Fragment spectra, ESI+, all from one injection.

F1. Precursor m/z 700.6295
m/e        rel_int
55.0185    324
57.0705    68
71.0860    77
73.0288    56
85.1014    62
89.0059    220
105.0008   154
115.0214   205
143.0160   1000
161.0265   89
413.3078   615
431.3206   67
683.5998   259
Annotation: By mass alone: 85.1014 C6H13+, 73.0288 C3H5O2+. Eluted at 1251 s.

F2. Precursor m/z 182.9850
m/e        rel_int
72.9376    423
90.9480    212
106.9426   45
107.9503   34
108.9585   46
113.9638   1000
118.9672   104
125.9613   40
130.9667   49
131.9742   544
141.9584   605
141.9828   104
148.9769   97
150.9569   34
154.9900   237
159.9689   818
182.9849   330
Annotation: Likely inorganic or metal-containing ion. Estimated probability 0.80. Eluted at 1251 s.

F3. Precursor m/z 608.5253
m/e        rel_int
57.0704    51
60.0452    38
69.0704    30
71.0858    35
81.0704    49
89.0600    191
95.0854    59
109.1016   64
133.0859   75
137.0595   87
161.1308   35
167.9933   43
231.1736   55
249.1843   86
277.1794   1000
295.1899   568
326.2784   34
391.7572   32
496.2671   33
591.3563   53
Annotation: Tentative formulas, best first: C37H70NO5+ 0.69. Top candidate: [M+NH4]+ of C37H66O5. Assuming C37H70NO5+: peaks explained: 295.1899 C17H27O4+, 277.1794 C17H25O3+, 249.1843 C16H25O2+, 231.1736 C16H23O+, 137.0595 C8H9O2+, 109.1016 C8H13+, 95.0854 C7H11+, 81.0704 C6H9+, 57.0704 C4H9+. Eluted at 1253 s.

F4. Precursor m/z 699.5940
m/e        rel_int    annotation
55.0184    38
55.0549    31
57.0705    333        C4H9+
60.0449    38
61.0111    32
69.0706    81         C5H9+
71.0861    360        C5H11+
73.0289    159        C3H5O2+
77.0060    49         C2H5OS+
81.0701    32
83.0860    127        C6H11+
85.1015    276        C6H13+
89.0059    45         C3H5OS+
95.0857    45         C7H11+
97.1014    196        C7H13+
99.1172    47         C7H15+
105.0007   1000       C3H5O2S+
107.0164   74         C3H7O2S+
109.1014   58         C8H13+
111.1167   121        C8H15+
123.0111   81         C3H7O3S+
125.1324   59         C9H17+
139.1478   31
357.2816   117        C21H41O2S+
375.2924   85         C21H43O3S+
429.3030   192        C24H45O4S+
681.6092   47
699.5998   433        C42H83O5S+ (precursor)
Annotation: Likely formula C42H82O5S ([M+H]+, ion C42H83O5S+). Class: Carboxylic acids and derivatives. Estimated probability 0.86. Eluted at 1256 s.
Possible structures for C42H82O5S [M+H]+ (probability): 0.30 octadecyl 3-(3-octadecoxy-3-oxopropyl)sulfinylpropanoate, CCCCCCCCCCCCCCCCCCOC(=O)CCS(=O)CCC(=O)OCCCCCCCCCCCCCCCCCC; 0.03 CC(C)CCCCCCCCCCCCCCCOC(=O)CC[S+]([O-])CCC(=O)OCCCCCCCCCCCCCCCC(C)C (in silico); 0.67 not listed

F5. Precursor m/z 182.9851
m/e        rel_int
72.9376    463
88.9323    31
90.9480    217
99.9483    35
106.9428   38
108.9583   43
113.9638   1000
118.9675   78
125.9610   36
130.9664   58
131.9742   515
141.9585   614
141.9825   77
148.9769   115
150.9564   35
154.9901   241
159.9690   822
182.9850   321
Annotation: Likely inorganic or metal-containing ion. Estimated probability 0.80. Eluted at 1263 s.

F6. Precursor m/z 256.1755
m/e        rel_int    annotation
89.0600    706        C4H9O2+ (C6H17NO4 lost)
107.0703   38
133.0858   537        C6H13O3+ (C4H13NO3 lost)
151.0965   70         C6H15O4+ (C4H11NO2 lost)
177.1122   90         C8H17O4+ (C2H9NO2 lost)
195.1229   40         C8H19O5+ (C2H7NO lost)
239.1486   1000       C10H23O6+ (NH3 lost)
256.1725   33         C10H26NO6+ (precursor)
Annotation: Tentatively pentaethylene glycol, OCCOCCOCCOCCOCCO (C10H22O6, [M+NH4]+). Class: Organooxygen compounds. Estimated probability 0.51. Eluted at 1264 s.
Possible structures for C10H22O6 [M+NH4]+ (probability): 0.51 pentaethylene glycol, OCCOCCOCCOCCOCCO; 0.49 not listed

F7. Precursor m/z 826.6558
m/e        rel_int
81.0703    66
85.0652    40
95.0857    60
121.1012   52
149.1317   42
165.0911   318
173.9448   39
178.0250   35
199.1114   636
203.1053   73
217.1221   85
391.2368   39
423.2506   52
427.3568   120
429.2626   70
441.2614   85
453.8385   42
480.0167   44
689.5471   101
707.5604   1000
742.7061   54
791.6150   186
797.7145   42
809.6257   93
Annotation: By mass alone: 165.0911 C10H13O2+, 121.1012 C9H13+, 95.0857 C7H11+, 81.0703 C6H9+. Eluted at 1269 s.

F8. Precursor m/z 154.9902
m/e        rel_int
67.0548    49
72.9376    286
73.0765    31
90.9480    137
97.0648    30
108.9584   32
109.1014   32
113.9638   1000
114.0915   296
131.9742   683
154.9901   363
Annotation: Likely inorganic or metal-containing ion. Estimated probability 0.80. Eluted at 1270 s.

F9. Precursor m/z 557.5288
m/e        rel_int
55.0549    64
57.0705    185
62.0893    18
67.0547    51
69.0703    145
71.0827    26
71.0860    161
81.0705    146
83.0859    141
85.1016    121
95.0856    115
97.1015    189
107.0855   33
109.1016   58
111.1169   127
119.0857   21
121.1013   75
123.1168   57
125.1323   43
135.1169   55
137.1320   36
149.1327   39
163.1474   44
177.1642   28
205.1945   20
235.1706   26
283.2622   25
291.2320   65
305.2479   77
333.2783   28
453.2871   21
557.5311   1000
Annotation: By mass alone: 149.1327 C11H17+, 137.1320 C10H17+, 135.1169 C10H15+, 125.1323 C9H17+, 123.1168 C9H15+, 121.1013 C9H13+, 119.0857 C9H11+, 111.1169 C8H15+, 109.1016 C8H13+, 107.0855 C8H11+, 97.1015 C7H13+, 95.0856 C7H11+, 85.1016 C6H13+, 83.0859 C6H11+, 71.0860 C5H11+, 69.0703 C5H9+, 67.0547 C5H7+. Eluted at 1271 s.

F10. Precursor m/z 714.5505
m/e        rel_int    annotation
67.9173    85
95.0857    45         C7H11+
107.0856   44         C8H11+
109.1011   40         C8H13+
135.1163   42         C10H15+
245.2258   37
250.2526   81         C17H32N+
262.2524   1000       C18H32N+
272.2569   36
280.2635   86         C18H34NO+
516.4774   247        C34H62NO2+ (C6H14O7 lost)
518.4915   57         C34H64NO2+ (C6H12O7 lost)
534.4873   440        C34H64NO3+ (C6H12O6 lost)
696.4235   35
696.5393   454        C40H74NO8+ (H2O lost)
Annotation: Likely formula C40H75NO9 ([M+H]+, ion C40H76NO9+). Class: Sphingolipids. Estimated probability 0.96. Eluted at 1275 s.

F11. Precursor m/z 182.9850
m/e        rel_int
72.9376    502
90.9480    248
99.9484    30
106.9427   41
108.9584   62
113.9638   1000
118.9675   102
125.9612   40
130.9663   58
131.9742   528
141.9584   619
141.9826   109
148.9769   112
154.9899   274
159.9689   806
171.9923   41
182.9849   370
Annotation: Likely inorganic or metal-containing ion. Estimated probability 0.80. Eluted at 1275 s.

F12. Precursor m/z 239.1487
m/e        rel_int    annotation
89.0601    1000       C4H9O2+ from *CCOCCO
107.0705   31
130.0861   48
133.0858   520        C6H13O3+ from *CCOCCOCCO
151.0963   43         C6H15O4+ from *OCCOCCOCCO
177.1120   51         C8H17O4+ from *CCOCCOCCOCCO
239.1486   140        C10H23O6+ (precursor)
Annotation: Likely pentaethylene glycol, OCCOCCOCCOCCOCCO (C10H22O6, [M+H]+). Class: Organooxygen compounds. Estimated probability 0.90. Eluted at 1276 s.
Possible structures for C10H22O6 [M+H]+ (probability): 0.90 pentaethylene glycol, OCCOCCOCCOCCOCCO; 0.10 not listed

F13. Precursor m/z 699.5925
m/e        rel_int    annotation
57.0705    389        C4H9+
60.0450    51
61.0113    33
69.0704    99         C5H9+
71.0860    374        C5H11+
73.0289    153        C3H5O2+
77.0061    61         C2H5OS+
81.0703    61         C6H9+
83.0858    114        C6H11+
85.1015    271        C6H13+
89.0060    64         C3H5OS+
95.0859    52         C7H11+
97.1014    236        C7H13+
99.1172    56         C7H15+
105.0007   1000       C3H5O2S+
107.0166   46         C3H7O2S+
109.1015   43         C8H13+
111.1168   129        C8H15+
123.0110   79         C3H7O3S+
125.1329   58         C9H17+
135.1166   32
146.0270   30
149.1325   30
280.2639   38
357.2819   113        C21H41O2S+
375.2946   59
429.3028   238        C24H45O4S+
663.6129   37
681.6232   64
699.5993   598        C42H83O5S+ (precursor)
Annotation: Likely formula C42H82O5S ([M+H]+, ion C42H83O5S+). Class: Carboxylic acids and derivatives. Estimated probability 0.86. Eluted at 1278 s.
Possible structures for C42H82O5S [M+H]+ (probability): 0.30 octadecyl 3-(3-octadecoxy-3-oxopropyl)sulfinylpropanoate, CCCCCCCCCCCCCCCCCCOC(=O)CCS(=O)CCC(=O)OCCCCCCCCCCCCCCCCCC; 0.03 CC(C)CCCCCCCCCCCCCCCOC(=O)CC[S+]([O-])CCC(=O)OCCCCCCCCCCCCCCCC(C)C (in silico); 0.67 not listed

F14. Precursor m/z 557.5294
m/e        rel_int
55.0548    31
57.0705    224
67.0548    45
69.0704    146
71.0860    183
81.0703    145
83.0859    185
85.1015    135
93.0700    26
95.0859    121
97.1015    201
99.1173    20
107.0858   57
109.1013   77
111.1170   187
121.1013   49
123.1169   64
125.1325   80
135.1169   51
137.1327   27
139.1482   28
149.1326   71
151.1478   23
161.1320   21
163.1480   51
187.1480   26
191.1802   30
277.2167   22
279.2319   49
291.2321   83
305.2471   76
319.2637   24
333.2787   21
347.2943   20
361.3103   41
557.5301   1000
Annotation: By mass alone: 163.1480 C12H19+, 161.1320 C12H17+, 151.1478 C11H19+, 149.1326 C11H17+, 139.1482 C10H19+, 137.1327 C10H17+, 135.1169 C10H15+, 125.1325 C9H17+, 123.1169 C9H15+, 121.1013 C9H13+, 111.1170 C8H15+, 109.1013 C8H13+, 107.0858 C8H11+, 99.1173 C7H15+, 97.1015 C7H13+, 95.0859 C7H11+, 93.0700 C7H9+, 85.1015 C6H13+, 83.0859 C6H11+, 81.0703 C6H9+. Eluted at 1282 s.

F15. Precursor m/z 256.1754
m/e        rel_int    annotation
89.0601    669        C4H9O2+ (C6H17NO4 lost)
96.9963    43
133.0858   591        C6H13O3+ (C4H13NO3 lost)
151.0958   48         C6H15O4+ (C4H11NO2 lost)
177.1117   110        C8H17O4+ (C2H9NO2 lost)
239.1485   1000       C10H23O6+ (NH3 lost)
Annotation: Tentatively pentaethylene glycol, OCCOCCOCCOCCOCCO (C10H22O6, [M+NH4]+). Estimated probability 0.51. Eluted at 1283 s.
Possible structures for C10H22O6 [M+NH4]+ (probability): 0.51 pentaethylene glycol, OCCOCCOCCOCCOCCO; 0.49 not listed

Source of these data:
Sample origin: Solanum argenteum
MS platform: Q Exactive Plus
Study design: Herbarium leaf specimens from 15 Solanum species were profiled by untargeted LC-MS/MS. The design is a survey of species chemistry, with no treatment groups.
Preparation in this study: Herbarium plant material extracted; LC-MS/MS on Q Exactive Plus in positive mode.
Method: positive mode, Q Exactive Plus
Material: herbarium plant specimen
Data set: RFA Herbarium Solanum samples 2018
Keywords: Solanum, Herbarium
